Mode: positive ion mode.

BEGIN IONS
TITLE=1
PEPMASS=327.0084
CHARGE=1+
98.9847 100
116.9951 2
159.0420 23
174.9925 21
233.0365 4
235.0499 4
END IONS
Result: Best ion formula, uncertain: C9H19Cl3O4P+. Eluted at 14.3 min. Energy setting: 27.5.

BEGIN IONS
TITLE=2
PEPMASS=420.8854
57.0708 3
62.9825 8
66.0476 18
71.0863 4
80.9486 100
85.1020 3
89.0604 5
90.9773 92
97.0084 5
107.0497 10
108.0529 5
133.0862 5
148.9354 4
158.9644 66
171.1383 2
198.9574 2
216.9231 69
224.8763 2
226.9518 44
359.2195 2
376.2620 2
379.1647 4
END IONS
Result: Reads as inorganic or metal-containing ion. Eluted at 14.4 min. Energy setting: 27.5.

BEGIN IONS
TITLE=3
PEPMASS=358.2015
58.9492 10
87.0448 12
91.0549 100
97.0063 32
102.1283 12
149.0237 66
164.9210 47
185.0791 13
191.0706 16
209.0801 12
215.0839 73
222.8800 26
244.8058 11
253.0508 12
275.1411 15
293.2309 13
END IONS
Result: Best ion formula, uncertain: C21H28NO4+. This scan alone may not settle the call. Eluted at 14.4 min. Energy setting: 27.5.

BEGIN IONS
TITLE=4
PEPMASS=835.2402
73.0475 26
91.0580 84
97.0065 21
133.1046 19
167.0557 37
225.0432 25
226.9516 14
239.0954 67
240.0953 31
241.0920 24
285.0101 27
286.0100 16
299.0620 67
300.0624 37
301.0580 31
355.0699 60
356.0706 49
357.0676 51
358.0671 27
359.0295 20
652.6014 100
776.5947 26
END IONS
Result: No confident formula. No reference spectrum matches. Eluted at 14.3 min. Energy setting: 27.5.

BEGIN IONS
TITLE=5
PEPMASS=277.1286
66.0018 10
80.9485 5
82.9456 6
90.9773 2
97.0082 4
105.0188 3
129.0186 4 C5H5O4+
133.0499 9 C5H9O4+
149.0236 2
157.0499 100 C7H9O4+
185.0446 2
203.0918 2
217.1076 7 C10H17O5+ (loss of C2H4O2)
END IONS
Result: Likely Triethyl citrate, CCOC(=O)CC(O)(CC(=O)OCC)C(=O)OCC (C12H20O7, [M+H]+). Eluted at 14.2 min. Energy setting: 27.5.
Structure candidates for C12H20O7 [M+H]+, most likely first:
  Triethyl citrate, CCOC(=O)CC(O)(CC(=O)OCC)C(=O)OCC 88%
  something else 12%

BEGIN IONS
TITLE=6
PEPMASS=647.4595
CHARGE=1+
57.0708 5 C4H9+
71.9379 2
71.9401 4
133.1015 1 C10H13+
147.1171 4 C11H15+
189.1642 2 C14H21+
235.0528 1
239.1202 1
291.1150 3 C16H20O3P+
295.1827 3
329.1677 1
347.1776 9 C20H28O3P+
385.2297 3
403.2402 2 C24H36O3P+
407.2352 2
423.2086 1 C26H32O3P+
441.2928 13
479.2732 1 C30H40O3P+
501.3501 1 C31H50O3P+
535.3342 1 C34H48O3P+
591.3974 5 C38H56O3P+ (loss of C4H8)
647.4603 100 C42H64O3P+ (precursor)
END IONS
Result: [M+H]+ of C42H63O3P; best candidate, uncertain: Irgafos 168, CC(C)(C)c1ccc(OP(Oc2ccc(C(C)(C)C)cc2C(C)(C)C)Oc2ccc(C(C)(C)C)cc2C(C)(C)C)c(C(C)(C)C)c1. Likely class: Benzene and substituted derivatives. Eluted at 14.5 min. Energy setting: 27.5.
Structure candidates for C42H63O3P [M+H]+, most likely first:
  Irgafos 168, CC(C)(C)c1ccc(OP(Oc2ccc(C(C)(C)C)cc2C(C)(C)C)Oc2ccc(C(C)(C)C)cc2C(C)(C)C)c(C(C)(C)C)c1 61%
  tris(3,5-ditert-butylphenyl) phosphite, CC(C)(C)c1cc(OP(Oc2cc(C(C)(C)C)cc(C(C)(C)C)c2)Oc2cc(C(C)(C)C)cc(C(C)(C)C)c2)cc(C(C)(C)C)c1 7%
  something else 32%

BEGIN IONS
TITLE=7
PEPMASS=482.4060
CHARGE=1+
82.9456 5
89.0604 96
90.9771 6
97.0075 10
107.0708 8 C4H11O3+
127.1121 4
129.1587 4
133.0862 100
139.9389 3
149.1176 12 C7H17O3+
151.0970 6 C6H15O4+
177.1126 32
189.1542 4
195.1233 6 C8H19O5+
218.9204 6
227.2009 4
239.1493 6 C10H23O6+
240.8944 3
283.1755 39 C12H27O7+
284.1942 4
437.9499 4
441.2978 5
END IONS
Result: C25H56NO7+; most likely C25H52O7 as [M+NH4]+. No structure assigned. Likely class: Organooxygen compounds. Eluted at 14.3 min. Energy setting: 27.5.
Structure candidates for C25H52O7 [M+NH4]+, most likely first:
  CCCCCCCCCCCCCOCCOCCOCCOCCOCCOCCO 27%
  CCCCCCCCCCCC(C)OCCOCCOCCOCCOCCOCCO (in silico) 8%
  something else 65%

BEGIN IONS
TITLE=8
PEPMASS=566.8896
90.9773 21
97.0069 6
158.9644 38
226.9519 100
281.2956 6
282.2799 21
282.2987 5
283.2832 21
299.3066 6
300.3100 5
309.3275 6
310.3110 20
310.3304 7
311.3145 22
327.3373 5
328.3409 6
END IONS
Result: Reads as salt cluster ion (C8O8F12Na5+). Eluted at 14.5 min. Energy setting: 27.5.

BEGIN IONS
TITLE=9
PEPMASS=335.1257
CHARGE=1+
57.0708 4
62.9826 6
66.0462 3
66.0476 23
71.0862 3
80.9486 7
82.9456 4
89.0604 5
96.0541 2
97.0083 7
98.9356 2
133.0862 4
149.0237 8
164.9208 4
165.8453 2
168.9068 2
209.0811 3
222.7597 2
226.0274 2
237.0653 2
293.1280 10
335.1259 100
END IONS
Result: Ion formula C19H20NaO4+; adduct and structure open. This ion alone may not settle the call. Eluted at 14.2 min. Energy setting: 27.5.

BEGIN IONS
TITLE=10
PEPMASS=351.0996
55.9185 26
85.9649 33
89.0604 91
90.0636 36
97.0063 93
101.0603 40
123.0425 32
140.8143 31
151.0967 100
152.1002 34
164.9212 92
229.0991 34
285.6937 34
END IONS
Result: Ion formula C19H20KO4+; adduct and structure open. This ion alone may not settle the call. Eluted at 14.4 min. Energy setting: 27.5.

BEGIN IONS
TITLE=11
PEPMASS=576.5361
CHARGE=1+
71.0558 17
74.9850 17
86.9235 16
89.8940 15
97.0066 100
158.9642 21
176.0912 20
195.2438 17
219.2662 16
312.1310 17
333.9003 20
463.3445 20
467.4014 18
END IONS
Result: Best ion formula, uncertain: C37H70NO3+. This scan alone may not settle the call. Some main peaks are unassigned, so the spectrum may be mixed. Eluted at 14.3 min. Energy setting: 27.5.

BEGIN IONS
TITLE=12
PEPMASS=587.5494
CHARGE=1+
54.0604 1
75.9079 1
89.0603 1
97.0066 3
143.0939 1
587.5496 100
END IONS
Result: Ion formula C36H72N2NaO2+; adduct and structure open. This ion alone may not settle the call. Eluted at 14.3 min. Energy setting: 27.5.

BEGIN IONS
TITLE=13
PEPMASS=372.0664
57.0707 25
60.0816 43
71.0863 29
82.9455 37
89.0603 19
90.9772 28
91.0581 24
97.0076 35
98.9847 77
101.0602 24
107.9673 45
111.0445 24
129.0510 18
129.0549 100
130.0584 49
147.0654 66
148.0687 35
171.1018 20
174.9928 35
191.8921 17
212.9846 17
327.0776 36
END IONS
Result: By mass alone: 171.1018 C9H15O3+, 147.0654 C6H11O4+, 129.0549 C6H9O3+, 111.0445 C6H7O2+, 101.0602 C5H9O2+, 89.0603 C4H9O2+. Formula candidates: C15H19NO6PS+ 0.21. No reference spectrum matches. The spectrum may be mixed. Eluted at 14.2 min. Energy setting: 27.5.

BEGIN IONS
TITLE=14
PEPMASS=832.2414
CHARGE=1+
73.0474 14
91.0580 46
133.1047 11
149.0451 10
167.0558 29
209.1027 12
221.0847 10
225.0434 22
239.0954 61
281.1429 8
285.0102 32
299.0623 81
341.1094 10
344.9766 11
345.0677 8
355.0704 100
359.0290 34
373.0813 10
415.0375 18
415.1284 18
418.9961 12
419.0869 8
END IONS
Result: Reads as siloxane background ion. Eluted at 14.5 min. Energy setting: 27.5.

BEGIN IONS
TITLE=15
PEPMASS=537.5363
97.0080 5
281.2955 33 C18H37N2+
282.2795 100 C18H36NO+
299.0624 3
299.3061 28 C18H39N2O+
537.5388 2 C34H69N2O2+ (precursor)
END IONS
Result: Likely N-[2-(hexadecanoylamino)ethyl]hexadecanamide, CCCCCCCCCCCCCCCC(=O)NCCNC(=O)CCCCCCCCCCCCCCC or a close isomer (C34H68N2O2, [M+H]+). Eluted at 14.5 min. Energy setting: 27.5.
Structure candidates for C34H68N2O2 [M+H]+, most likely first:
  N-[2-(hexadecanoylamino)ethyl]hexadecanamide, CCCCCCCCCCCCCCCC(=O)NCCNC(=O)CCCCCCCCCCCCCCC 73%
  2-hexyl-N-[2-(2-hexyldecanoylamino)ethyl]decanamide, CCCCCCCCC(CCCCCC)C(=O)NCCNC(=O)C(CCCCCC)CCCCCCCC 4%
  something else 23%

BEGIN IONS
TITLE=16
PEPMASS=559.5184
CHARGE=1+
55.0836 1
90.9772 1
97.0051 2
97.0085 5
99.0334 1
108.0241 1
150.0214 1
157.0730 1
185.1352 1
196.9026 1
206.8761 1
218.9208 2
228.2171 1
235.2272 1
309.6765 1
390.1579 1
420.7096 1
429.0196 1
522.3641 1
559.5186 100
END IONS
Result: Ion formula C34H68N2NaO2+; adduct and structure open. This ion alone may not settle the call. Eluted at 14.3 min. Energy setting: 27.5.

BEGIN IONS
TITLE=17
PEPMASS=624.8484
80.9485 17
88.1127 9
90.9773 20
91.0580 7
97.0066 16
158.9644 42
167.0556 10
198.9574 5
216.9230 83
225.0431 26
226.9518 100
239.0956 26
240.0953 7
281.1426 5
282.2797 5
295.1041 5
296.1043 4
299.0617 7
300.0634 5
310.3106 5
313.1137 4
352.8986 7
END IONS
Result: Reads as inorganic or metal-containing ion. Eluted at 14.3 min. Energy setting: 27.5.

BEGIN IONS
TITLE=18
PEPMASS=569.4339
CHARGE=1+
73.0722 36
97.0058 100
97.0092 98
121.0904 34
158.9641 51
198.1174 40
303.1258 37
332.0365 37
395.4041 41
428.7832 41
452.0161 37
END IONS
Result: Ion formula C35H62KO3+; adduct and structure open. This ion alone may not settle the call. Some main peaks are unassigned, so the spectrum may be mixed. Eluted at 14.4 min. Energy setting: 27.5.

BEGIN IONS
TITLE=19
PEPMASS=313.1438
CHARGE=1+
57.0708 3
59.0500 3
91.0549 100 C7H7+
149.0237 30 C8H5O3+
159.0209 8
191.0706 3
209.0812 5 C11H13O4+
215.0835 8
275.1413 3
END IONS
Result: Likely Benzyl butyl phthalate, CCCCOC(=O)c1ccccc1C(=O)OCc1ccccc1 or a close isomer (C19H20O4, [M+H]+). Likely class: Benzene and substituted derivatives. Eluted at 14.2 min. Energy setting: 27.5.
Structure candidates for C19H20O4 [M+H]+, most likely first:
  Benzyl butyl phthalate, CCCCOC(=O)c1ccccc1C(=O)OCc1ccccc1 83%
  something else 17%

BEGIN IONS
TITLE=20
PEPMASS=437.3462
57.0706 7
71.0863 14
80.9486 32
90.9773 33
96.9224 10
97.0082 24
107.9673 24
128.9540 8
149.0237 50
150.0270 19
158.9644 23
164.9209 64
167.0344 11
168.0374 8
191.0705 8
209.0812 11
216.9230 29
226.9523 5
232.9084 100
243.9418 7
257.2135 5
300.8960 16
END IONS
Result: Ion formula C26H46NO4+; adduct and structure open. The selected precursor is its M+1 isotope peak. Eluted at 14.4 min. Energy setting: 27.5.

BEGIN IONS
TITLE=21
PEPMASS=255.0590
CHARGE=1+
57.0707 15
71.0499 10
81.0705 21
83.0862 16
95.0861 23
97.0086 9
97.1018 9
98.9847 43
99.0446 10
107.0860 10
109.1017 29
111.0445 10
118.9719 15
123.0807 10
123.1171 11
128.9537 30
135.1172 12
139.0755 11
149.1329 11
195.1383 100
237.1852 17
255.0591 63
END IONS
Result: By mass alone: 99.0446 C5H7O2+. No confident formula. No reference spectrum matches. The spectrum may be mixed. Eluted at 14.2 min. Energy setting: 27.5.

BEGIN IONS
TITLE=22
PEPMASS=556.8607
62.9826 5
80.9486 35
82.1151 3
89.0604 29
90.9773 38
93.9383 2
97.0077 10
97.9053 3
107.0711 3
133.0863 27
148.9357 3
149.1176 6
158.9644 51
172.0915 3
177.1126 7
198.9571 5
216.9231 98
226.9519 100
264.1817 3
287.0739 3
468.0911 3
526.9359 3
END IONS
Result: Reads as inorganic or metal-containing ion. Eluted at 14.4 min. Energy setting: 27.5.

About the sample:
Organism: Homo sapiens
Instrument: Thermo Q Exactive Orbitrap
Strain: TERT-hWA
Material: Adipocyte spheroids
Extract: ACN phase
Method: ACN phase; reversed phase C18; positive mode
Time: day 0
Treatment: adipogenic differentiation cocktail
Title: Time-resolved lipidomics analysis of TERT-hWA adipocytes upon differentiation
